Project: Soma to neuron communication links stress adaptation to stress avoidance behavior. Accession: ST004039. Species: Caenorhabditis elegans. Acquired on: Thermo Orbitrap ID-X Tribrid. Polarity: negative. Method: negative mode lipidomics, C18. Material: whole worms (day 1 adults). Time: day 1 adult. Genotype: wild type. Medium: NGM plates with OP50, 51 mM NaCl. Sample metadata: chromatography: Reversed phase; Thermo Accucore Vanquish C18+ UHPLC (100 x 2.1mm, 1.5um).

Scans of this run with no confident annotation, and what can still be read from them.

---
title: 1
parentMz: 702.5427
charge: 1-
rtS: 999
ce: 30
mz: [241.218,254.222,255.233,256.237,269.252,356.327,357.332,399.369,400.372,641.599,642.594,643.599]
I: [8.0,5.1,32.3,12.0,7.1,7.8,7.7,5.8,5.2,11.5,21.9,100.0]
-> Tentative composition C39H77NO7P-. Some main peaks are unassigned, so the spectrum may be mixed. The spectrum may be mixed.

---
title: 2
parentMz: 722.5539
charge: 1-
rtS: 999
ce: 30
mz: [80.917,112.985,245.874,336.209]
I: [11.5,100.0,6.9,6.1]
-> Probably Cer 38:1;O3, C38H75NO4, as [M+CF3COO]-. Another ion of the same compound would help confirm this.
Peaks: m/z 112.985 C2F3O2-

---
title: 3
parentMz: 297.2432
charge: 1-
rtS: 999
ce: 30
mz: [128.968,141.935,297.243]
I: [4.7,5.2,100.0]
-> Tentative composition C18H33O3-. This scan alone may not settle the call.

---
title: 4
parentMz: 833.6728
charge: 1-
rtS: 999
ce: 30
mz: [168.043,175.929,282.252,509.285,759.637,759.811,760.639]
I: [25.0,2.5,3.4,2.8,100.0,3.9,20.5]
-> Probably SM 39:0;O2, C44H91N2O6P, as [M+CH3COO]-.
Peaks: m/z 759.637 C43H88N2O6P- (loss of C3H6O2); m/z 168.043 C4H11NO4P-

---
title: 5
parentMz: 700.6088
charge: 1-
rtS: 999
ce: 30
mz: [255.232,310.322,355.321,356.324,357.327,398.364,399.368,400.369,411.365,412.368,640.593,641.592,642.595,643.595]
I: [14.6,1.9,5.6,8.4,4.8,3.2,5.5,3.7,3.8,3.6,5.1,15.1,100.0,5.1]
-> Tentative composition C41H82NO7-. Some main peaks are unassigned, so the spectrum may be mixed.

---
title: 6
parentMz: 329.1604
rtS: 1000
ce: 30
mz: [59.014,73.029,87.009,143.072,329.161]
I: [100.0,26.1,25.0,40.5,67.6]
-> Tentative composition C16H25O7-. This scan alone may not settle the call. The spectrum may be mixed.
Peaks: m/z 329.161 precursor; m/z 143.072 C7H11O3- (loss of C9H14O4); m/z 87.009 C3H3O3-; m/z 73.029 C3H5O2-; m/z 59.014 C2H3O2-

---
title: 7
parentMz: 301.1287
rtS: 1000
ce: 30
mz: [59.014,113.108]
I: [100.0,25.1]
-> Tentative composition C14H21O7-. This scan alone may not settle the call. The spectrum may be mixed.
Peaks: m/z 59.014 C2H3O2-

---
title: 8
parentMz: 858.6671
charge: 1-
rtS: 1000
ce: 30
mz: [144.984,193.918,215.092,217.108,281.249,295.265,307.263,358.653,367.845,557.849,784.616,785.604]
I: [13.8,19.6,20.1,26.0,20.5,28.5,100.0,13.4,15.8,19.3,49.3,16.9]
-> Tentative composition C48H92NO11-. This scan alone may not settle the call.

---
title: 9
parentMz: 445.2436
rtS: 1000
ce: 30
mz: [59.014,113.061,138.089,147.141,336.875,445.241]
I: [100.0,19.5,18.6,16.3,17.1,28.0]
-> Tentative composition C22H37O9-. This scan alone may not settle the call. The spectrum may be mixed.
Peaks: m/z 445.241 precursor; m/z 113.061 C6H9O2-; m/z 59.014 C2H3O2-

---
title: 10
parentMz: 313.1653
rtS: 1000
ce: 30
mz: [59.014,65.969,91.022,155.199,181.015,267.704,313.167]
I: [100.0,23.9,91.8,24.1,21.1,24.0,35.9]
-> Tentative composition C16H25O6-. This scan alone may not settle the call. The spectrum may be mixed.

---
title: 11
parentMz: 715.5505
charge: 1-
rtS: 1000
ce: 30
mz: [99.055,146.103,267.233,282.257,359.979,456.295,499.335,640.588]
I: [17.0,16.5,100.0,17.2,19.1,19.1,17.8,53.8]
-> Tentative composition C44H75O7-. This scan alone may not settle the call. Some main peaks are unassigned, so the spectrum may be mixed.

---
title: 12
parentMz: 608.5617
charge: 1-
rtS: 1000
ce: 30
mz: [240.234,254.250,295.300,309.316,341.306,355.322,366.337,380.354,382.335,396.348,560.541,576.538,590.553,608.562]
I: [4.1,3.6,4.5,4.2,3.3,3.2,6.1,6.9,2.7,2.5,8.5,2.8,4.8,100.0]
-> Probably Cer 38:1;O3, C38H75NO4, as [M-H]-.
Peaks: m/z 608.562 precursor; m/z 560.541 C37H70NO2- (loss of CH4O2); m/z 396.348 C24H46NO3-; m/z 380.354 C24H46NO2-; m/z 366.337 C23H44NO2-; m/z 355.322 C22H43O3-; m/z 341.306 C21H41O3-; m/z 309.316 C21H41O-; m/z 295.300 C20H39O-; m/z 254.250 C16H32NO-; m/z 240.234 C15H30NO-

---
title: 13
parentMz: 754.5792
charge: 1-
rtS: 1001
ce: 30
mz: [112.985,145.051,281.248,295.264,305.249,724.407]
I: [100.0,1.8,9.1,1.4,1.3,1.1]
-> Probably Cer 39:0;O4, C39H79NO5, as [M+CF3COO]-. Another ion of the same compound would help confirm this.
Peaks: m/z 281.248 C18H33O2-; m/z 112.985 C2F3O2-

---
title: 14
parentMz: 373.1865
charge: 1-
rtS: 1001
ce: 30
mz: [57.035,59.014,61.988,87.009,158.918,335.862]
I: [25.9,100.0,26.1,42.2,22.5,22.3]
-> Tentative composition C18H29O8-. This scan alone may not settle the call.
Peaks: m/z 87.009 C3H3O3-; m/z 59.014 C2H3O2-; m/z 57.035 C3H5O-

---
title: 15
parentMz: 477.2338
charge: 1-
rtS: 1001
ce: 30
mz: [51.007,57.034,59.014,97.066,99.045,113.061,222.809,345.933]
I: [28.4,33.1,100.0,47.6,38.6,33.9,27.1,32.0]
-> Tentative composition C22H37O11-.
Peaks: m/z 113.061 C6H9O2-; m/z 99.045 C5H7O2-; m/z 97.066 C6H9O-; m/z 59.014 C2H3O2-; m/z 57.034 C3H5O-

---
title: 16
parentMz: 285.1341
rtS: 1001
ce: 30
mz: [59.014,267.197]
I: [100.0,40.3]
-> Composition C14H21O6-; not identified further. This scan alone may not settle the call. The spectrum may be mixed.
Peaks: m/z 59.014 C2H3O2-

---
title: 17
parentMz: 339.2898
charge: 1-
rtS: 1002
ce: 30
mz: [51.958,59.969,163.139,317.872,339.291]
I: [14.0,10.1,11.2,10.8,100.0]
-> Tentative composition C21H39O3-. This scan alone may not settle the call.

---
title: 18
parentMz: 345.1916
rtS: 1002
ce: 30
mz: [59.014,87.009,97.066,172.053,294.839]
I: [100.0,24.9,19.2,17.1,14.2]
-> Composition C17H29O7-; not identified further. This scan alone may not settle the call. The spectrum may be mixed.
Peaks: m/z 172.053 C11H8O2-•; m/z 97.066 C6H9O-; m/z 87.009 C3H3O3-; m/z 59.014 C2H3O2-

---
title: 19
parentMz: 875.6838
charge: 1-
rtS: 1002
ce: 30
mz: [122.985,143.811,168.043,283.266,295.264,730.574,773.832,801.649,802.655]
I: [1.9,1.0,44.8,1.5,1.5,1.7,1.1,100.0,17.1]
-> Probably SM 41:1;O3, C46H93N2O7P, as [M+CH3COO]-.
Peaks: m/z 801.649 C45H90N2O7P- (loss of C3H6O2); m/z 168.043 C4H11NO4P-

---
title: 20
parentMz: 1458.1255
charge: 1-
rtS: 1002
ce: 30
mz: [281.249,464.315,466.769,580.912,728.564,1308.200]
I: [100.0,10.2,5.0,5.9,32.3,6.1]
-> Probably PE O-36:2, C41H80NO7P, as [2M-H]-. Another ion of the same compound would help confirm this.
Peaks: m/z 1308.200 C80H159N2O10- (loss of C2O4P2); m/z 281.249 C18H33O2-

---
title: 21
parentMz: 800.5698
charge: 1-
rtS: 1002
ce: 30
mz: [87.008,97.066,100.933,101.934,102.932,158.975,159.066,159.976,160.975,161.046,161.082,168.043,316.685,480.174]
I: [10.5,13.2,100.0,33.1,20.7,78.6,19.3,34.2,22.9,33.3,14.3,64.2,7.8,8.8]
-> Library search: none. No confident formula.

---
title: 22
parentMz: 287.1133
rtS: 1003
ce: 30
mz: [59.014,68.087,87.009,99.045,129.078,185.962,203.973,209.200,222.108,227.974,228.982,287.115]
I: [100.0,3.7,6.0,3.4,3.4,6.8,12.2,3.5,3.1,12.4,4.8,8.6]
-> Tentative composition C13H19O7-.
Peaks: m/z 287.115 precursor; m/z 87.009 C3H3O3-; m/z 59.014 C2H3O2-

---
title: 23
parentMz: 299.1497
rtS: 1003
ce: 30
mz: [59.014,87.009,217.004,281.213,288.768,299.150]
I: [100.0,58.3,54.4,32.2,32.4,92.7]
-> Tentative composition C15H23O6-. This scan alone may not settle the call. The spectrum may be mixed.
Peaks: m/z 299.150 precursor; m/z 87.009 C3H3O3-; m/z 59.014 C2H3O2-

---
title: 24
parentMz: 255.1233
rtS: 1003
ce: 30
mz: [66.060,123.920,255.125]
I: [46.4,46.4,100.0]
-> Tentative composition C13H19O5-. Another ion of the same compound would help confirm this. The spectrum may be mixed.

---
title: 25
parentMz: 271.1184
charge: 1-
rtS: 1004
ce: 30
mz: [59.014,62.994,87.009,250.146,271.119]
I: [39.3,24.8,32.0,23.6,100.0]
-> Tentative composition C13H19O6-.
Peaks: m/z 271.119 precursor; m/z 87.009 C3H3O3- (loss of C10H16O3); m/z 59.014 C2H3O2-

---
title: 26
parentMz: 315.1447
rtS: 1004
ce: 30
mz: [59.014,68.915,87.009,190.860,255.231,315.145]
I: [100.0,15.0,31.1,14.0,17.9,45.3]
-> Composition C15H23O7-; not identified further. This scan alone may not settle the call.
Peaks: m/z 315.145 precursor; m/z 87.009 C3H3O3-; m/z 59.014 C2H3O2-

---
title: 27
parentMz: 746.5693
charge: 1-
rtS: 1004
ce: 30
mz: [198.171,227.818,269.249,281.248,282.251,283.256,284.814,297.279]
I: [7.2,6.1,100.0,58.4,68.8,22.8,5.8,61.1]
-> Tentative composition C41H81NO8P-. Likely class: Glycerophospholipids.
Peaks: m/z 297.279 C19H37O2-; m/z 281.248 C18H33O2-; m/z 269.249 C17H33O2-

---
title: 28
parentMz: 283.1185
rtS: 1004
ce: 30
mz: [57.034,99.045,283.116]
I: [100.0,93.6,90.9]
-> Tentative composition C14H19O6-. The spectrum may be mixed.
Peaks: m/z 283.116 precursor; m/z 99.045 C5H7O2- (loss of C9H12O4); m/z 57.034 C3H5O-

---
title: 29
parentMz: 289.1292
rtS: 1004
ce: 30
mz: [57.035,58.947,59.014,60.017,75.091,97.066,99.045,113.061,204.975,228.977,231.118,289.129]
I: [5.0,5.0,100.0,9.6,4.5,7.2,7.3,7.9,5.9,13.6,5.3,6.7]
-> Tentative composition C13H21O7-. The spectrum may be mixed.
Peaks: m/z 289.129 precursor; m/z 113.061 C6H9O2- (loss of C7H12O5); m/z 99.045 C5H7O2- (loss of C8H14O5); m/z 97.066 C6H9O- (loss of C7H12O6); m/z 59.014 C2H3O2-; m/z 57.035 C3H5O-
